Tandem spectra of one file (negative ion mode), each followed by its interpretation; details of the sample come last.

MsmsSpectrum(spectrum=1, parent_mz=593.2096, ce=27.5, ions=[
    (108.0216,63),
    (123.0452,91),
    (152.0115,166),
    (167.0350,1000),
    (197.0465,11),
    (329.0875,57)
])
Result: Ranked ion formulas (unconfirmed): C25H37O16- 0.77. Assuming C25H37O16-: fragment formulas: 329.0875 C14H17O9-, 167.0350 C8H7O4-, 123.0452 C7H7O2-. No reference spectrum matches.

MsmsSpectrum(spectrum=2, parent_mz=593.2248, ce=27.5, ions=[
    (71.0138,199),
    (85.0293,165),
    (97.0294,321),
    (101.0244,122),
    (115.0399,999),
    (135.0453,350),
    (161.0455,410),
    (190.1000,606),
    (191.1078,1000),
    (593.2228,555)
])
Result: Tentative composition C29H37O13-. Estimated probability 0.60.
Peaks:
593.2228: C29H37O13- (precursor)
191.1078: C12H15O2-
190.1000: C12H14O2-•
161.0455: C6H9O5-
135.0453: C8H7O2-
115.0399: C5H7O3-
101.0244: C4H5O3-
97.0294: C5H5O2-
85.0293: C4H5O2-
71.0138: C3H3O2-

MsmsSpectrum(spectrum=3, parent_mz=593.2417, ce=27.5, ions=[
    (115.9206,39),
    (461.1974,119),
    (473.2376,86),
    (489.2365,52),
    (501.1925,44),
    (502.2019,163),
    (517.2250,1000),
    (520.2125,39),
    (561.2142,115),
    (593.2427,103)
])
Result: Tentative composition C34H33N4O6-. Class: Tetrapyrroles and derivatives. Estimated probability 0.63.
Peaks:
593.2427: C34H33N4O6- (precursor)
561.2142: C33H29N4O5- (CH4O lost)
517.2250: C32H29N4O3- (C2H4O3 lost)
502.2019: C33H28NO4- (CH5N3O2 lost)
501.1925: C31H25N4O3- (C3H8O3 lost)
Chance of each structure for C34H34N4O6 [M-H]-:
CCC1c2cc3[nH]c4c(c5nc(cc6nc(cc([nH]2)C1C)C(C(C)=O)=C6C)C(C)=C5CCC(=O)OC)C(=O)OC(=O)c4c3C 0.12
not listed 0.88

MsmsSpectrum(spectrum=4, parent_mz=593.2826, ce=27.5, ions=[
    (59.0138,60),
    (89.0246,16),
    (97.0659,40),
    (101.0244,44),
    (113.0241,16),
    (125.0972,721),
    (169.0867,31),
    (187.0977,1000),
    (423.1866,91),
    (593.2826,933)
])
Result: Tentatively the lipid MGDG 18:2;O4 (C27H46O14, [M-H]-). Estimated probability 0.58.
Peaks:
593.2826: C27H45O14- (precursor)
423.1866: C18H31O11-
187.0977: C9H15O4-
125.0972: C8H13O-
101.0244: C4H5O3-
97.0659: C6H9O-
59.0138: C2H3O2-

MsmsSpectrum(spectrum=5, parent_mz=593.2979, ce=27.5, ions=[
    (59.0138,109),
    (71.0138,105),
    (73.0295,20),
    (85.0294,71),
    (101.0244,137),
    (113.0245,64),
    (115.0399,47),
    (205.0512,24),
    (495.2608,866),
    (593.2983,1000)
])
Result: Tentative composition C31H45O11-. Estimated probability 0.65.
Peaks:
593.2983: C31H45O11- (precursor)
495.2608: C26H39O9- (C5H6O2 lost)
115.0399: C5H7O3-
113.0245: C5H5O3-
101.0244: C4H5O3-
85.0294: C4H5O2-
71.0138: C3H3O2-
59.0138: C2H3O2-

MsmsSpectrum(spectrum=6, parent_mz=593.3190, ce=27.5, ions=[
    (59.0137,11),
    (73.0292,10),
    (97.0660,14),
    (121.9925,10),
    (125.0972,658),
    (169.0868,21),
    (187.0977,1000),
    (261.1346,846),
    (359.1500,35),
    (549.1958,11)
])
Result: [M+HCOO]- of C27H48O11, probably peloruside A, CCC(C=C(C)C1CC(OC)CC(O)C(C)(C)C2(O)OC(CC(OC)C(O)C(=O)O1)CC(OC)C2O)CO. Estimated probability 0.85.
Peaks:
261.1346: C12H21O6-
187.0977: C9H15O4-
125.0972: C8H13O-
Chance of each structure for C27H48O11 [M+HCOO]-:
peloruside A, CCC(C=C(C)C1CC(OC)CC(O)C(C)(C)C2(O)OC(CC(OC)C(O)C(=O)O1)CC(OC)C2O)CO 0.85
not listed 0.15

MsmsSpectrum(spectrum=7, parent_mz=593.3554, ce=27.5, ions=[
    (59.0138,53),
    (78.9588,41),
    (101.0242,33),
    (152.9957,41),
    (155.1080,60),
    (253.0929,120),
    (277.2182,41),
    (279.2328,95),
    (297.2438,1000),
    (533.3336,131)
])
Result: Mass differences fit C2H4O2 to 533.3336. Fragments with one fitting formula: 155.1080 C9H15O2-, 59.0138 C2H3O2-. No formula scored well. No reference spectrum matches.

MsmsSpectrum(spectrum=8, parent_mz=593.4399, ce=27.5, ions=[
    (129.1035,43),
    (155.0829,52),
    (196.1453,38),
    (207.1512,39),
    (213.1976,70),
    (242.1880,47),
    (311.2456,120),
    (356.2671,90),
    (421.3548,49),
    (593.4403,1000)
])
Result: Fragments with one fitting formula: 155.0829 C7H11N2O2-, 129.1035 C6H13N2O-. No formula scored well. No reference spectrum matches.

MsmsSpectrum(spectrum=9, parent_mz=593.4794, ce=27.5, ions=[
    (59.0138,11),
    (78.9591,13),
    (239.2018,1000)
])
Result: Tentative composition C36H65O6-. Estimated probability 0.60.
Peaks:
239.2018: C15H27O2-

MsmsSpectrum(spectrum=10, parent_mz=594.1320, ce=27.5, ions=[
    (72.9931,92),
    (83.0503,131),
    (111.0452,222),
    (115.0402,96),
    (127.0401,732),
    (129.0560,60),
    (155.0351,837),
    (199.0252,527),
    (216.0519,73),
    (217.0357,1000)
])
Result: Ranked ion formulas (unconfirmed): C22H28NO18- 0.77; C33H25NO8P- 0.17. Top candidate: [M-H]- of C22H29NO18. Assuming C22H28NO18-: assigned ions: 217.0357 C8H9O7-, 216.0519 C8H10NO6-, 199.0252 C8H7O6-, 155.0351 C7H7O4-, 129.0560 C6H9O3-, 127.0401 C6H7O3-, 115.0402 C5H7O3-, 111.0452 C6H7O2-, 83.0503 C5H7O-, 72.9931 C2HO3-. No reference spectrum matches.

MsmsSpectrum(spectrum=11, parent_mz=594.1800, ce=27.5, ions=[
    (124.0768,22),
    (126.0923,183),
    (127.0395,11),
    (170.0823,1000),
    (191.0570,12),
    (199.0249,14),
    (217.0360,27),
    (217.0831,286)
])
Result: Fragments with one fitting formula: 170.0823 C8H12NO3-, 126.0923 C7H12NO-. Ranked ion formulas (unconfirmed): C22H32N3O16- 0.31. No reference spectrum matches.

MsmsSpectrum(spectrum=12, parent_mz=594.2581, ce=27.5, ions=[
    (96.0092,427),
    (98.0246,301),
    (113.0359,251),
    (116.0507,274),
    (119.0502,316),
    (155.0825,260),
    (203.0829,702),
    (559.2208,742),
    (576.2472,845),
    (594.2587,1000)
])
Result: Ion C30H36N5O8-, likely [M-H]- of C30H37N5O8; structure open. Estimated probability 0.81.
Peaks:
594.2587: C30H36N5O8- (precursor)
576.2472: C30H34N5O7- (H2O lost)
559.2208: C30H31N4O7- (H2O + NH3 lost)
203.0829: C11H11N2O2-
155.0825: C7H11N2O2-
119.0502: C8H7O-
116.0507: C8H6N-
113.0359: C4H5N2O2-
98.0246: C4H4NO2-
96.0092: C4H2NO2-

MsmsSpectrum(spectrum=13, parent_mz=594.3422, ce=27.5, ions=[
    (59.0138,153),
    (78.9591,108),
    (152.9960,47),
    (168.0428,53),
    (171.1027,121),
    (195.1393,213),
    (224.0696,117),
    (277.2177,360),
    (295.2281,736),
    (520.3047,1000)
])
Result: Tentatively the lipid LPC 18:2;O (C26H50NO8P, [M+CH3COO]-). Estimated probability 0.86.
Peaks:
520.3047: C25H47NO8P- (C3H6O2 lost)
295.2281: C18H31O3-
277.2177: C18H29O2-
224.0696: C7H15NO5P-
195.1393: C12H19O2-
171.1027: C9H15O3-
168.0428: C4H11NO4P-
152.9960: C3H6O5P-
78.9591: O3P-
59.0138: C2H3O2-

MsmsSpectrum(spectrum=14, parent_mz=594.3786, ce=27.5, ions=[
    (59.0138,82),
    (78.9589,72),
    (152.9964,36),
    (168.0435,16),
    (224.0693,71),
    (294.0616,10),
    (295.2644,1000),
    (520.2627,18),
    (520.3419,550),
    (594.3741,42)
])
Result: Tentatively the lipid LPC 19:1 (C27H54NO7P, [M+CH3COO]-). Estimated probability 0.58.
Peaks:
594.3741: C29H57NO9P- (precursor)
520.3419: C26H51NO7P- (C3H6O2 lost)
295.2644: C19H35O2-
224.0693: C7H15NO5P-
78.9589: O3P-
59.0138: C2H3O2-

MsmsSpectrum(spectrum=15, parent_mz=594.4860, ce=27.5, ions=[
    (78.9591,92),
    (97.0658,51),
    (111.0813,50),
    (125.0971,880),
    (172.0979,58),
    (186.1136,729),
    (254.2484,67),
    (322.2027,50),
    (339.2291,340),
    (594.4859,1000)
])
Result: Fragments with one fitting formula: 172.0979 C8H14NO3-, 125.0971 C8H13O-, 97.0658 C6H9O-. No formula scored well. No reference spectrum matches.

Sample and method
Study organism: Coptis chinensis
Acquired on: Q Exactive
Title: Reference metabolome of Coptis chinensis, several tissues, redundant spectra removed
